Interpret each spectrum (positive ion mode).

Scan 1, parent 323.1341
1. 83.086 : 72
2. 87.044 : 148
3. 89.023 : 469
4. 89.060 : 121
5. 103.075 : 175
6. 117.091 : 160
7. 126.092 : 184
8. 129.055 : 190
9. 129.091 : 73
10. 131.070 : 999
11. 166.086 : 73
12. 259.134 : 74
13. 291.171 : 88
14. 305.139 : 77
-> Ion formula probably C13H23O9+. This ion alone may not settle the call. Confidence 0.81. RT 5.8 min.
Assigned peaks: 83.086: C6H11+; 87.044: C4H7O2+; 89.023: C3H5O3+; 89.060: C4H9O2+; 103.075: C5H11O2+; 117.091: C6H13O2+; 129.055: C6H9O3+; 129.091: C7H13O2+; 131.070: C6H11O3+

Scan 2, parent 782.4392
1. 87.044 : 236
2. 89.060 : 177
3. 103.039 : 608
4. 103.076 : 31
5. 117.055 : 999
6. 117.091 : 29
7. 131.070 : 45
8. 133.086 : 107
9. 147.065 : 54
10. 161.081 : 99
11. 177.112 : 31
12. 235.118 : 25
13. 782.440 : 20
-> Tentatively COC(=O)COCCOCCOCCOCCOCCOCCOCCOCCOCCOCCOCCOCCOCCOCCOCC(=O)O (C33H64O19, [M+NH4]+). Class: Carboxylic acids and derivatives. Confidence 0.66. RT 5.7 min.
Candidates for C33H64O19 [M+NH4]+, with the chance of each: 66% COC(=O)COCCOCCOCCOCCOCCOCCOCCOCCOCCOCCOCCOCCOCCOCCOCC(=O)O; 34% something else
Assigned peaks: 87.044: C4H7O2+; 89.060: C4H9O2+; 103.039: C4H7O3+; 117.055: C5H9O3+; 131.070: C6H11O3+; 147.065: C6H11O4+; 161.081: C7H13O4+; 782.440: C33H68NO19+ precursor

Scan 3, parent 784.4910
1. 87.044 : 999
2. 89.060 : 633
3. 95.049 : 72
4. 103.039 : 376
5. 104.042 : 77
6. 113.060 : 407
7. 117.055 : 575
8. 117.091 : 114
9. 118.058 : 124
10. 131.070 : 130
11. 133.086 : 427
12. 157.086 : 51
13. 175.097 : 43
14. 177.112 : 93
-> Tentatively HO-PEG17-OH, OCCOCCOCCOCCOCCOCCOCCOCCOCCOCCOCCOCCOCCOCCOCCOCCOCCO (C34H70O18, [M+NH4]+). Confidence 0.58. RT 5.7 min.
Candidates for C34H70O18 [M+NH4]+, with the chance of each: 58% HO-PEG17-OH, OCCOCCOCCOCCOCCOCCOCCOCCOCCOCCOCCOCCOCCOCCOCCOCCOCCO; 42% something else
Assigned peaks: 87.044: C4H7O2+; 89.060: C4H9O2+; 95.049: C6H7O+; 103.039: C4H7O3+; 113.060: C6H9O2+; 117.055: C5H9O3+; 117.091: C6H13O2+; 131.070: C6H11O3+; 157.086: C8H13O3+; 175.097: C8H15O4+; 177.112: C8H17O4+

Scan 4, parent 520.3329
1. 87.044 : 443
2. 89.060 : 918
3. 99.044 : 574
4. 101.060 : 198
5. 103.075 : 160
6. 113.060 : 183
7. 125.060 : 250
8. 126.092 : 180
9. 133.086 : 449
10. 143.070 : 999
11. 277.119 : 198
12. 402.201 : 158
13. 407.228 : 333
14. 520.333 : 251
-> Ion C22H50NO12+, likely [M+NH4]+ of C22H46O12; structure open. Confidence 0.78. RT 5.7 min.
Candidates for C22H46O12 [M+NH4]+, with the chance of each: 10% undecaethylene glycol, OCCOCCOCCOCCOCCOCCOCCOCCOCCOCCOCCO; 90% something else
Assigned peaks: 87.044: C4H7O2+; 89.060: C4H9O2+; 99.044: C5H7O2+; 101.060: C5H9O2+; 103.075: C5H11O2+; 113.060: C6H9O2+; 125.060: C7H9O2+; 143.070: C7H11O3+; 407.228: C19H35O9+; 520.333: C22H50NO12+ precursor

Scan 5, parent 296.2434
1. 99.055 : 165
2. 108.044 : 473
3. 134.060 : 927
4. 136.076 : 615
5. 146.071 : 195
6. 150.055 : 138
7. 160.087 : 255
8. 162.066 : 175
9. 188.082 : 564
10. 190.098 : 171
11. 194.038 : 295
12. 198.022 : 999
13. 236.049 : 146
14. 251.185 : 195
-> The ion is C14H34NO5+. A better scan would help confirm this. RT 5.6 min.

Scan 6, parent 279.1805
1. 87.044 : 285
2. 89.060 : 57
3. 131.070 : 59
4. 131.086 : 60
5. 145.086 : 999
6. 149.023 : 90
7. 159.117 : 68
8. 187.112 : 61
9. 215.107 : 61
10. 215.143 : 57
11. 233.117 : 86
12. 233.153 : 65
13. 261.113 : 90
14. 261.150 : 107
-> Ion C13H27O6+, likely [M+H]+ of C13H26O6; structure open. Confidence 0.85. RT 5.8 min.
Assigned peaks: 87.044: C4H7O2+; 89.060: C4H9O2+; 131.070: C6H11O3+; 131.086: C10H11+; 145.086: C7H13O3+; 159.117: C12H15+

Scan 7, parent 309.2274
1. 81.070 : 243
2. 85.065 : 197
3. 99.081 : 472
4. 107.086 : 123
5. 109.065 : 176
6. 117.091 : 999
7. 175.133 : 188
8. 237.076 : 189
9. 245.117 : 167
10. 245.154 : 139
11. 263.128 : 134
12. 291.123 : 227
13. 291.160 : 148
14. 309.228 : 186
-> Ion formula probably C15H33O6+. Confidence 0.60. RT 5.6 min.
Assigned peaks: 81.070: C6H9+; 85.065: C5H9O+; 99.081: C6H11O+; 107.086: C8H11+; 109.065: C7H9O+; 117.091: C6H13O2+; 175.133: C9H19O3+; 309.228: C15H33O6+ precursor

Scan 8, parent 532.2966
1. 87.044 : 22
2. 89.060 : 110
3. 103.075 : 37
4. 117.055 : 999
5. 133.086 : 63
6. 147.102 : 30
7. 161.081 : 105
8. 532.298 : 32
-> [M+NH4]+ of C22H42O13; a weak lead is COC(=O)COCCOCCOCCOCCOCCOCCOCCOCCOCC(=O)OC or something close to it. Confidence 0.52. RT 5.6 min.
Candidates for C22H42O13 [M+NH4]+, with the chance of each: 42% COC(=O)COCCOCCOCCOCCOCCOCCOCCOCCOCC(=O)OC; 26% O=C(O)CCOCCOCCOCCOCCOCCOCCOCCOCCOCCC(=O)O; 32% something else
Assigned peaks: 89.060: C4H9O2+; 117.055: C5H9O3+; 161.081: C7H13O4+; 532.298: C22H46NO13+ precursor

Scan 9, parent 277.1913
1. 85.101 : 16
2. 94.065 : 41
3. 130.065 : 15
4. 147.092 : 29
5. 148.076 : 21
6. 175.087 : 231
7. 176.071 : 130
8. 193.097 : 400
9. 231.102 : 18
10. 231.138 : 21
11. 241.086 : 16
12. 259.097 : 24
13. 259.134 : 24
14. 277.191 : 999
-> Ion C16H25N2O2+, likely [M+H]+ of C16H24N2O2; structure open. Confidence 0.77. RT 5.6 min.
Assigned peaks: 85.101: C6H13+; 94.065: C6H8N+; 147.092: C9H11N2+; 148.076: C9H10NO+; 175.087: C10H11N2O+; 176.071: C10H10NO2+; 193.097: C10H13N2O2+ loss of C6H12; 231.138: C15H19O2+ loss of CH6N2; 277.191: C16H25N2O2+ precursor

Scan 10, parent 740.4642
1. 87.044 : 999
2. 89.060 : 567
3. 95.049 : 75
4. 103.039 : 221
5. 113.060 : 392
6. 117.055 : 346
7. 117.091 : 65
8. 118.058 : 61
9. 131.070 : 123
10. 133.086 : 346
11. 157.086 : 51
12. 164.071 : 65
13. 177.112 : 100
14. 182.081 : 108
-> Tentatively HO-PEG16-OH, OCCOCCOCCOCCOCCOCCOCCOCCOCCOCCOCCOCCOCCOCCOCCOCCO (C32H66O17, [M+NH4]+). Confidence 0.59. RT 5.6 min.
Candidates for C32H66O17 [M+NH4]+, with the chance of each: 59% HO-PEG16-OH, OCCOCCOCCOCCOCCOCCOCCOCCOCCOCCOCCOCCOCCOCCOCCOCCO; 5% CCOC(O)COCCOCCOCCOCCOCCOCCOCCOCCOCCOCCOCCOCCOCCOCCO; 36% something else
Assigned peaks: 87.044: C4H7O2+; 89.060: C4H9O2+; 95.049: C6H7O+; 103.039: C4H7O3+; 113.060: C6H9O2+; 117.055: C5H9O3+; 117.091: C6H13O2+; 131.070: C6H11O3+; 157.086: C8H13O3+; 164.071: C9H10NO2+; 177.112: C8H17O4+; 182.081: C9H12NO3+

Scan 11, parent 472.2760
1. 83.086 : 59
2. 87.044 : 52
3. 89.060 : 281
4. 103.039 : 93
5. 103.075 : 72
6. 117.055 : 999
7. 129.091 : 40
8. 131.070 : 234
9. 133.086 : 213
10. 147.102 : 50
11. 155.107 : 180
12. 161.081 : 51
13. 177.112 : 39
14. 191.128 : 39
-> Ion C20H42NO11+, likely [M+NH4]+ of C20H38O11; structure open. A better scan would help confirm this. Confidence 0.91. RT 5.7 min.
Candidates for C20H38O11 [M+NH4]+, with the chance of each: 16% CCOC(=O)CCOCCOCCOCCOCCOCCOCCOCC(=O)OC; 14% COC(=O)CCOCCOCCOCCOCCOCCOCCOCCC(=O)OC; 8% CCOC(=O)COCCOCCOCCOCCOCCOCCOCC(=O)OCC; 62% something else
Assigned peaks: 83.086: C6H11+; 87.044: C4H7O2+; 89.060: C4H9O2+; 103.039: C4H7O3+; 103.075: C5H11O2+; 117.055: C5H9O3+; 129.091: C7H13O2+; 131.070: C6H11O3+; 147.102: C7H15O3+; 155.107: C9H15O2+; 161.081: C7H13O4+

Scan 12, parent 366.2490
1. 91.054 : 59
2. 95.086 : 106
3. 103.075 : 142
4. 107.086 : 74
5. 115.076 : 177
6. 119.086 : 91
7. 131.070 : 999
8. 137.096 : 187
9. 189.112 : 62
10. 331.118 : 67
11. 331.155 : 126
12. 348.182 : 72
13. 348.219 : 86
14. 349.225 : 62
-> Ion formula probably C17H36NO7+. This ion alone may not settle the call. Confidence 0.82. RT 5.7 min.
Assigned peaks: 91.054: C7H7+; 95.086: C7H11+; 103.075: C5H11O2+; 107.086: C8H11+; 115.076: C6H11O2+; 119.086: C9H11+; 131.070: C6H11O3+; 137.096: C9H13O+; 189.112: C9H17O4+

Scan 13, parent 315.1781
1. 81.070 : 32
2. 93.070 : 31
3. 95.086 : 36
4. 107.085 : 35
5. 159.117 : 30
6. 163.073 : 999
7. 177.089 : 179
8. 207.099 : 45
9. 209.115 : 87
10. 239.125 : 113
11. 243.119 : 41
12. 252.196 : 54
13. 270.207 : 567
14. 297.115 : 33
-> Ion C14H28NaO6+, likely [M+Na]+ of C14H28O6; structure open. This ion alone may not settle the call. Confidence 0.79. RT 5.8 min.
Assigned peaks: 209.115: C10H18NaO3+; 239.125: C11H20NaO4+ loss of C3H8O2

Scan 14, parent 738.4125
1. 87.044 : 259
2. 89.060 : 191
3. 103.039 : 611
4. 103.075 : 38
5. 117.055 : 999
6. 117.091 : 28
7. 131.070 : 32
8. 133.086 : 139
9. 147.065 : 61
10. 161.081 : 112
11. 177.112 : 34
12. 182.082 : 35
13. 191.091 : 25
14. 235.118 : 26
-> Tentatively COC(=O)COCCOCCOCCOCCOCCOCCOCCOCCOCCOCCOCCOCCOCCOCC(=O)O (C31H60O18, [M+NH4]+). Class: Carboxylic acids and derivatives. Confidence 0.54. RT 5.6 min.
Candidates for C31H60O18 [M+NH4]+, with the chance of each: 54% COC(=O)COCCOCCOCCOCCOCCOCCOCCOCCOCCOCCOCCOCCOCCOCC(=O)O; 46% something else
Assigned peaks: 87.044: C4H7O2+; 89.060: C4H9O2+; 103.039: C4H7O3+; 117.055: C5H9O3+; 147.065: C6H11O4+; 161.081: C7H13O4+

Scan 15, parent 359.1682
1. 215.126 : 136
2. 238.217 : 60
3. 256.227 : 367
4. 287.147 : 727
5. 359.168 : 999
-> Ion C15H28NaO8+, likely [M+Na]+ of C15H28O8; structure open. This ion alone may not settle the call. Confidence 0.80. RT 5.6 min.
Assigned peaks: 215.126: C9H20NaO4+; 287.147: C12H24NaO6+ loss of C3H4O2; 359.168: C15H28NaO8+ precursor

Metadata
Source given for the study: environmental samples
Mass spectrometer: Q Exactive
Sample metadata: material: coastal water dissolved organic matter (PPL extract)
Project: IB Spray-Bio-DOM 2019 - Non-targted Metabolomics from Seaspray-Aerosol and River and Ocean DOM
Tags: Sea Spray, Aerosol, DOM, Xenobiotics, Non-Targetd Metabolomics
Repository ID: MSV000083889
